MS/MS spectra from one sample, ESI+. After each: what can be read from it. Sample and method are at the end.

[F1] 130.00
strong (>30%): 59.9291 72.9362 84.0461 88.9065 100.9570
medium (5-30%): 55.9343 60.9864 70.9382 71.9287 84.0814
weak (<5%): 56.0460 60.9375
Likely inorganic or metal-containing ion. (p = 0.80). Eluted at 2.9 min.

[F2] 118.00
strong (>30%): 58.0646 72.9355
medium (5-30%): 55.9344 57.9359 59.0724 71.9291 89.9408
Likely inorganic or metal-containing ion. (p = 0.80). Eluted at 2.9 min.

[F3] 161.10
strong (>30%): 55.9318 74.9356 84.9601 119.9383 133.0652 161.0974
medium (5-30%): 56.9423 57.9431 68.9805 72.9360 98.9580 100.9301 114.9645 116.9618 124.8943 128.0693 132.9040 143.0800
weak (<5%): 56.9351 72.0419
Likely inorganic or metal-containing ion. A better scan would help confirm this. (p = 0.78). Eluted at 2.9 min.

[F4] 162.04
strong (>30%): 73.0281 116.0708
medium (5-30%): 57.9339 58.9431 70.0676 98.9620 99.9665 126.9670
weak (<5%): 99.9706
Unassigned. Eluted at 2.9 min.

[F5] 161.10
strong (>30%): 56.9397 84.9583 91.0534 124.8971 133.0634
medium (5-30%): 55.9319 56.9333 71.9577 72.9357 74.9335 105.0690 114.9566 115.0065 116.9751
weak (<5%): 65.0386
Likely inorganic or metal-containing ion. A better scan would help confirm this. (p = 0.78). Eluted at 3.0 min.

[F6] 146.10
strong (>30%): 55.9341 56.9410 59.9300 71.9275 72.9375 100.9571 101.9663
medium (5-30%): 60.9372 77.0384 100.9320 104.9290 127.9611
Likely inorganic or metal-containing ion. (p = 0.80). Eluted at 3.0 min.

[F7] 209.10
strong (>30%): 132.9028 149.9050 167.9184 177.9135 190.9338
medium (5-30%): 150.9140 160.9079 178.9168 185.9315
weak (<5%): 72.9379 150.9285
Likely inorganic or metal-containing ion. (p = 0.80). Eluted at 2.9 min.

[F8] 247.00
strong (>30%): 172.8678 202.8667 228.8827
Likely inorganic or metal-containing ion. A better scan would help confirm this. (p = 0.78). Eluted at 2.9 min.

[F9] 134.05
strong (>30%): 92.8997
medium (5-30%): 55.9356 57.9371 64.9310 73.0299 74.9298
Likely inorganic or metal-containing ion. (p = 0.80). Eluted at 2.9 min.

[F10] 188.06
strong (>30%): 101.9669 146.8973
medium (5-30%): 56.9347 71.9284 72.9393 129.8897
Likely inorganic or metal-containing ion. A better scan would help confirm this. (p = 0.78). Eluted at 2.9 min.

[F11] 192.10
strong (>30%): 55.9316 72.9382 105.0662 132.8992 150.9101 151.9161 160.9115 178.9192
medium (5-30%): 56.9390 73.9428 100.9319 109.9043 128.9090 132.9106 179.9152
Likely inorganic or metal-containing ion. A better scan would help confirm this. (p = 0.78). Eluted at 3.0 min.

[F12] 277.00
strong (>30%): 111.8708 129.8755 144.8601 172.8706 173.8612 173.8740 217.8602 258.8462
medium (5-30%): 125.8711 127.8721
Likely inorganic or metal-containing ion. A better scan would help confirm this. (p = 0.78). Eluted at 2.9 min.

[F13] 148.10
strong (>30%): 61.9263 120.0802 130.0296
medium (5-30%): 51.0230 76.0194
Likely inorganic or metal-containing ion. A better scan would help confirm this. (p = 0.78) The spectrum may be mixed. Eluted at 2.9 min.

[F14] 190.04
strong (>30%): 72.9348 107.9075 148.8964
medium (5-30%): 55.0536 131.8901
Likely inorganic or metal-containing ion. A better scan would help confirm this. (p = 0.78). Eluted at 2.9 min.

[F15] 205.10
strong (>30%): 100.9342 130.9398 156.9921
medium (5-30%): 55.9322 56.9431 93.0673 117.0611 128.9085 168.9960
Likely inorganic or metal-containing ion. A better scan would help confirm this. (p = 0.78). Eluted at 2.9 min.

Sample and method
Acquired on: ABI Sciex 5600 TripleTOF
Run type: standard
Sample: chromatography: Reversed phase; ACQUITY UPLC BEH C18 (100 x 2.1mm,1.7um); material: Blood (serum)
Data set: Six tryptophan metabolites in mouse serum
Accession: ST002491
